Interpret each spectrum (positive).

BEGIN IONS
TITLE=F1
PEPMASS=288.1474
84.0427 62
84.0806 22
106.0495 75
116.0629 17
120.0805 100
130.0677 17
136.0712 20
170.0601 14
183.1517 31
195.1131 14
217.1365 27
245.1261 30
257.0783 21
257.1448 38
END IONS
[M+Na]+ of C17H19N3; best candidate, uncertain: antazoline, c1ccc(CN(CC2=NCCN2)c2ccccc2)cc1. Some main peaks are unassigned, so the spectrum may be mixed. Retention 1.9 min.

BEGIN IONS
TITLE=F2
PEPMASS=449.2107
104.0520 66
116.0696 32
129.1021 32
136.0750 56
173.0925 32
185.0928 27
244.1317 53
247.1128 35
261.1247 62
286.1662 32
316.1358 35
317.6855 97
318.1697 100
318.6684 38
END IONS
Best ion formula, uncertain: C18H33N4O7S+. This scan alone may not settle the call. Retention 1.6 min.
Chance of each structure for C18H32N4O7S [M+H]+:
- CSCCC(NC(=O)C(NC(=O)C(N)C(C)O)C(C)O)C(=O)N1CCCC1C(=O)O, p=0.24
- not listed, p=0.76

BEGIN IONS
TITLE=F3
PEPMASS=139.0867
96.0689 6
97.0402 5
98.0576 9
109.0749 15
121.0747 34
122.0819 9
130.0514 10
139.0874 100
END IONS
Neutral losses: H2O to 121.0747, CH2O to 109.0749, C3H6 to 97.0402. Assigned ions: 121.0747 C7H9N2+, 109.0749 C6H9N2+. Ion C7H11N2O+, likely [M+H]+ of C7H10N2O; structure open. Retention 1.6 min.

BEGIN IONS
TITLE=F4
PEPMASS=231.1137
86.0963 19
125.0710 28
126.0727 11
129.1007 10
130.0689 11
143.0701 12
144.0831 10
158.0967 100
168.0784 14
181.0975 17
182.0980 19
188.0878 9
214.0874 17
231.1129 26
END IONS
Neutral losses: NH3 to 214.0874. Ion C13H15N2O2+, likely [M+H]+ of C13H14N2O2; structure open. Retention 1.8 min.
Chance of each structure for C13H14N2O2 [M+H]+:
- Tetrahydroharman-3-carboxylic acid, CC1NC(C(=O)O)Cc2c1[nH]c1ccccc21, p=0.31
- N-[2-(2-methyl-1H-indol-3-yl)ethyl]-2-oxoacetamide, Cc1[nH]c2ccccc2c1CCNC(=O)C=O, p=0.13
- not listed, p=0.56

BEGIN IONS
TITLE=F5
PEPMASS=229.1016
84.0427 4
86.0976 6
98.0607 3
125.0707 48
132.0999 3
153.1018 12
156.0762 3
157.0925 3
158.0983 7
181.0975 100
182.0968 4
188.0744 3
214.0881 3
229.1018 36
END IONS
Neutral losses: CH4S to 181.0975. Assigned ions: 181.0975 C9H13N2O2+, 125.0707 C6H9N2O+. Tentatively cyclo(methionylpropyl), CSCCC1NC(=O)C2CCCN2C1=O or a related isomer (C10H16N2O2S, [M+H]+). Retention 1.8 min.
Chance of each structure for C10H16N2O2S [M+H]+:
- cyclo(methionylpropyl), CSCCC1NC(=O)C2CCCN2C1=O, p=0.56
- not listed, p=0.44

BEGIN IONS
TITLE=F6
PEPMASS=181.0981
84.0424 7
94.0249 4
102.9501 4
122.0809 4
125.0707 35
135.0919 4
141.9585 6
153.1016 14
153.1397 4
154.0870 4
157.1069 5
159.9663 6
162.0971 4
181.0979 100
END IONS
Neutral losses: HCN to 154.0870, CO to 153.1016, CH2O2 to 135.0919. The ion is C9H13N2O2+. This scan alone may not settle the call. Retention 1.9 min.

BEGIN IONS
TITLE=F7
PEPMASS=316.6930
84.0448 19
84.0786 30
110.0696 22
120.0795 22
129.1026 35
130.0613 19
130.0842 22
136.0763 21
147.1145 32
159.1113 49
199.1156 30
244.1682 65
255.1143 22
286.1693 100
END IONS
By mass alone: 84.0448 C4H6NO+. Often a marker: 84.0448 (glutamate or glutamine fragment); isomers are possible. Retention 1.9 min.

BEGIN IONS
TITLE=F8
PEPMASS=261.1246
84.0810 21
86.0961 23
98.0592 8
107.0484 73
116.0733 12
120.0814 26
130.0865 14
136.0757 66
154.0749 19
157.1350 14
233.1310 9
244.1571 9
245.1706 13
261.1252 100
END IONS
Neutral losses: CO to 233.1310. Tentatively cyclo(tyrosyl-prolyl), O=C1NC(Cc2ccc(O)cc2)C(=O)N2CCCC12 or a related isomer (C14H16N2O3, [M+H]+). Likely class: Carboxylic acids and derivatives. Retention 1.8 min.
Chance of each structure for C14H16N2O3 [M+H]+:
- cyclo(tyrosyl-prolyl), O=C1NC(Cc2ccc(O)cc2)C(=O)N2CCCC12, p=0.57
- not listed, p=0.43

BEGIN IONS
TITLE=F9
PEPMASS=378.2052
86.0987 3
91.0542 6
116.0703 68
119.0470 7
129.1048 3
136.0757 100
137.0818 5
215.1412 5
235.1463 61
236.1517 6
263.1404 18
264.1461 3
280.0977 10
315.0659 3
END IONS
Tentatively Tyr-Val-Pro, CC(C)C(NC(=O)C(N)Cc1ccc(O)cc1)C(=O)N1CCCC1C(=O)O or a related isomer (C19H27N3O5, [M+H]+). Retention 1.5 min.
Chance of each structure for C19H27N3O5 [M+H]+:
- Val-Tyr-Pro, CC(C)C(N)C(=O)NC(Cc1ccc(O)cc1)C(=O)N1CCCC1C(=O)O, p=0.27
- Tyr-Val-Pro, CC(C)C(NC(=O)C(N)Cc1ccc(O)cc1)C(=O)N1CCCC1C(=O)O, p=0.20
- not listed, p=0.53

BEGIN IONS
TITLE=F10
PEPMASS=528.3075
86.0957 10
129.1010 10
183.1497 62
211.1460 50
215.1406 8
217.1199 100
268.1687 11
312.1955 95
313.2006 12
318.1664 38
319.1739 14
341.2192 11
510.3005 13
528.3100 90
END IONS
By mass alone: 86.0957 C5H12N+. Candidate ion formulas, none certain: C29H42N3O6+, score 0.23. Retention 1.7 min.

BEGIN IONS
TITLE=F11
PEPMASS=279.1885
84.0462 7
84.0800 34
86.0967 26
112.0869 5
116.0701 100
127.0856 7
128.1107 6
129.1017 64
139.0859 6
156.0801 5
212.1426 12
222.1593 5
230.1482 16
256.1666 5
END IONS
By mass alone: 116.0701 C5H10NO2+, 86.0967 C5H12N+, 84.0800 C5H10N+. Often a marker: 86.0967 (leucine or isoleucine immonium), 84.0800 (lysine or pipecolate immonium); isomers are possible. Retention 2.1 min.

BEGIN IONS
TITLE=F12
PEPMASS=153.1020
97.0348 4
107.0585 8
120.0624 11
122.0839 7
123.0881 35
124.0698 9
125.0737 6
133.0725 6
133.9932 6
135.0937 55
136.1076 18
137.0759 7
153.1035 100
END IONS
The ion is C8H13N2O+. This scan alone may not settle the call. Retention 1.7 min.

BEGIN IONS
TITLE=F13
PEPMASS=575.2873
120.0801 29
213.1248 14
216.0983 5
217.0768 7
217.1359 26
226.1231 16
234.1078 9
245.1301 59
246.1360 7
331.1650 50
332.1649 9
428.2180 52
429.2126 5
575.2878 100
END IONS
[M+H]+ of C27H38N6O8; probably NC(=O)CCC(NC(=O)C1CCCN1C(=O)C1CCCN1C(=O)C(N)Cc1ccccc1)C(=O)NC(CO)C(=O)O or a near isomer. Retention 2.0 min.
Chance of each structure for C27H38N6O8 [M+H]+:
- NC(=O)CCC(NC(=O)C1CCCN1C(=O)C1CCCN1C(=O)C(N)Cc1ccccc1)C(=O)NC(CO)C(=O)O, p=0.75
- not listed, p=0.25

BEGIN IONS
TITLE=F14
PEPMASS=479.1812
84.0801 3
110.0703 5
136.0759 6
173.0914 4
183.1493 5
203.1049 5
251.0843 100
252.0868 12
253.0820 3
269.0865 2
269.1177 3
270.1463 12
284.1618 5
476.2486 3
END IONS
Ion C20H32N4NaO4S2+, likely [2M+Na]+ of C10H16N2O2S; structure open. This ion alone may not settle the call. Retention 1.9 min.

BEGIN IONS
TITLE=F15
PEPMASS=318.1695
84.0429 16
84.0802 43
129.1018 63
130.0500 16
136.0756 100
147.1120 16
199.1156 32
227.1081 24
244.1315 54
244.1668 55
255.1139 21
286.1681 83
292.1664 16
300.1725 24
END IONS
Neutral losses: C2H2O3 to 244.1668. By mass alone: 84.0802 C5H10N+. Often a marker: 84.0802 (lysine or pipecolate immonium); isomers are possible. Retention 1.6 min.

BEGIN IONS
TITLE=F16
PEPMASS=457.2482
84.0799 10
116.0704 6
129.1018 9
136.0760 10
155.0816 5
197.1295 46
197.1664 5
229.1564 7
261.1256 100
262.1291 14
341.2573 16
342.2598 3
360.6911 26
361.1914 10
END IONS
Tentatively Mabetailiamide, CC(C)C1NC(=O)C2CCCN2C(=O)C(Cc2ccc(O)cc2)NC(=O)C2CCCN2C1=O or a related isomer (C24H32N4O5, [M+H]+). Retention 1.5 min.
Chance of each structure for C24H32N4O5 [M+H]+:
- Mabetailiamide, CC(C)C1NC(=O)C2CCCN2C(=O)C(Cc2ccc(O)cc2)NC(=O)C2CCCN2C1=O, p=0.54
- not listed, p=0.46

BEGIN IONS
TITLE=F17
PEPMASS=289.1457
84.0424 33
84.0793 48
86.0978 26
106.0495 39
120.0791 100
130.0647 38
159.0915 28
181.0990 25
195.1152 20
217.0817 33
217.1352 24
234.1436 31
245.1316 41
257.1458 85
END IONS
By mass alone: 106.0495 C3H8NO3+, 86.0978 C5H12N+, 84.0793 C5H10N+. Often a marker: 86.0978 (leucine or isoleucine immonium), 84.0793 (lysine or pipecolate immonium); isomers are possible. Retention 1.9 min.

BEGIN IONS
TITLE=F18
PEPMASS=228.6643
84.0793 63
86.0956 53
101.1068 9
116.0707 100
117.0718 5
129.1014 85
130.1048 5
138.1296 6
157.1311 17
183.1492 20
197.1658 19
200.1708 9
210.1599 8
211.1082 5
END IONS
Unassigned. Retention 1.6 min.

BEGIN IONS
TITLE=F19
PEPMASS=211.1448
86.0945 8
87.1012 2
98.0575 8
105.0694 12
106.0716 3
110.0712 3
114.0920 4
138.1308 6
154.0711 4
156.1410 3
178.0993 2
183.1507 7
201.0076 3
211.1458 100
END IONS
Neutral losses: CO to 183.1507. Peaks explained: 183.1507 C10H19N2O+, 114.0920 C6H12NO+, 105.0694 C8H9+. Tentatively Cyclo(proline-leucine), CC(C)CC1NC(=O)C2CCCN2C1=O or a related isomer (C11H18N2O2, [M+H]+). Retention 1.8 min.

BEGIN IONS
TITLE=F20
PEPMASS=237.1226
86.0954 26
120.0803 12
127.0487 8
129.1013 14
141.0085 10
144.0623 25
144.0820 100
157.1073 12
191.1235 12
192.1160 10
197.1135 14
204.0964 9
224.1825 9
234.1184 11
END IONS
Best ion formula, uncertain: C12H17N2O3+. This scan alone may not settle the call. Retention 1.7 min.

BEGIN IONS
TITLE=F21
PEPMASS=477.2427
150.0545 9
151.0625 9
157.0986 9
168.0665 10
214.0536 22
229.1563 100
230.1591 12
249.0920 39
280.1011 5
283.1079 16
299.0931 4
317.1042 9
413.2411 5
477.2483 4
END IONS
Ion C20H37N4O7S+, likely [M+H]+ of C20H36N4O7S; structure open. Retention 1.6 min.

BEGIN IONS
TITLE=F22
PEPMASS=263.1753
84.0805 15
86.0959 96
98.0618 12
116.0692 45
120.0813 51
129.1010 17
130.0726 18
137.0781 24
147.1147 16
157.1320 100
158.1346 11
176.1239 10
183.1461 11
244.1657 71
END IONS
Ion C15H23N2O2+, likely [M+H]+ of C15H22N2O2; structure open. This scan alone may not settle the call. Retention 2.0 min.

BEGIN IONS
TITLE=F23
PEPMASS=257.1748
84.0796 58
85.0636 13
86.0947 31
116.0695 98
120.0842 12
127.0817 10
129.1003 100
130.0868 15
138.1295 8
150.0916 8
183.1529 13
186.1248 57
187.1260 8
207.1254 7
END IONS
By mass alone: 86.0947 C5H12N+, 84.0796 C5H10N+. Often a marker: 86.0947 (leucine or isoleucine immonium), 84.0796 (lysine or pipecolate immonium); isomers are possible. Retention 2.0 min.

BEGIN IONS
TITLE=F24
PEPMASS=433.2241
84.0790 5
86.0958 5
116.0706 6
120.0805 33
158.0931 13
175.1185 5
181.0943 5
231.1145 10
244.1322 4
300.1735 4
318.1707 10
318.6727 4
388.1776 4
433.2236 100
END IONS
By mass alone: 116.0706 C5H10NO2+, 86.0958 C5H12N+, 84.0790 C5H10N+. Often a marker: 86.0958 (leucine or isoleucine immonium); isomers are possible. Candidate ion formulas, none certain: C25H29N4O3+, score 0.09. Retention 1.8 min.

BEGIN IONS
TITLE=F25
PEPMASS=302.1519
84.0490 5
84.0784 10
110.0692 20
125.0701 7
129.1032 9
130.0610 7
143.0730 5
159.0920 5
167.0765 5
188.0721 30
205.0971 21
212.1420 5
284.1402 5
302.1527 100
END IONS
Neutral losses: H2O to 284.1402. Fragments: 205.0971 C11H13N2O2+, 188.0721 C11H10NO2+, 129.1032 C6H13N2O+. Best ion formula, uncertain: C16H20N3O3+. Retention 1.8 min.
Chance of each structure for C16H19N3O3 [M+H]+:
- prolyltryptophan, O=C(O)C(Cc1c[nH]c2ccccc12)NC(=O)C1CCCN1, p=0.38
- not listed, p=0.62

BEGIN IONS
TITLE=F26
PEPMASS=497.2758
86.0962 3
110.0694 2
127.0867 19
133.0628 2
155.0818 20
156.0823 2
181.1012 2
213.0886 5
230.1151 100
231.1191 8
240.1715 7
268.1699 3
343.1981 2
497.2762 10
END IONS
Tentatively CCC(C)C(NC(=O)C1CCCN1C(=O)CN)C(=O)N1CCCC1C(=O)NC(CC(N)=O)C(=O)O or a related isomer (C22H36N6O7, [M+H]+). Likely class: Polypeptides. Retention 2.1 min.
Chance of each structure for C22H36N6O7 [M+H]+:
- CCC(C)C(NC(=O)C1CCCN1C(=O)CN)C(=O)N1CCCC1C(=O)NC(CC(N)=O)C(=O)O, p=0.30
- CC(C)CC(NC(=O)C1CCCN1C(=O)CN)C(=O)N1CCCC1C(=O)NC(CC(N)=O)C(=O)O (in silico), p=0.10
- not listed, p=0.60

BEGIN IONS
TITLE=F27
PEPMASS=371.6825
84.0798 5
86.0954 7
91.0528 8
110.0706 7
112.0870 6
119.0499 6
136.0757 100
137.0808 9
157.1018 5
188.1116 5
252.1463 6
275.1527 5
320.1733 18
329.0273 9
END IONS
By mass alone: 86.0954 C5H12N+, 84.0798 C5H10N+. Retention 1.9 min.

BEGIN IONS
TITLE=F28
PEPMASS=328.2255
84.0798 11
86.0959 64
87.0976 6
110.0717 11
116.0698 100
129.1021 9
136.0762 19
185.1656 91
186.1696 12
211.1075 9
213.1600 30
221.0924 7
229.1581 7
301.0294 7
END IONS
Tentatively Ile-Val-Pro, CCC(C)C(N)C(=O)NC(C(=O)N1CCCC1C(=O)O)C(C)C or a related isomer (C16H29N3O4, [M+H]+). Likely class: Carboxylic acids and derivatives. Retention 2.0 min.
Chance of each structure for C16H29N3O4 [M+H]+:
- Val-Leu-Pro, CC(C)CC(NC(=O)C(N)C(C)C)C(=O)N1CCCC1C(=O)O, p=0.29
- Val-Ile-Pro, CCC(C)C(NC(=O)C(N)C(C)C)C(=O)N1CCCC1C(=O)O, p=0.14
- Ile-Val-Pro, CCC(C)C(N)C(=O)NC(C(=O)N1CCCC1C(=O)O)C(C)C, p=0.06
- Leu-Val-Pro, CC(C)CC(N)C(=O)NC(C(=O)N1CCCC1C(=O)O)C(C)C, p=0.05
- not listed, p=0.46

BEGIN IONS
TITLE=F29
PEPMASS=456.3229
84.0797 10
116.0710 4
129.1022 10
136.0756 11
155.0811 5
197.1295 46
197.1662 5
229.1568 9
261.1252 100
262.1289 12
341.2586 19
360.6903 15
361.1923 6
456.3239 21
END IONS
Ion C22H42N5O5+, likely [M+H]+ of C22H41N5O5; structure open. Retention 1.6 min.

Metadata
Species: Escherichia coli
Instrument: maXis 4G
Medium: tryptic soy broth
Extract: solid-phase extraction, methanol eluate
Material: culture supernatant
Data set: AMG Bloom Attack
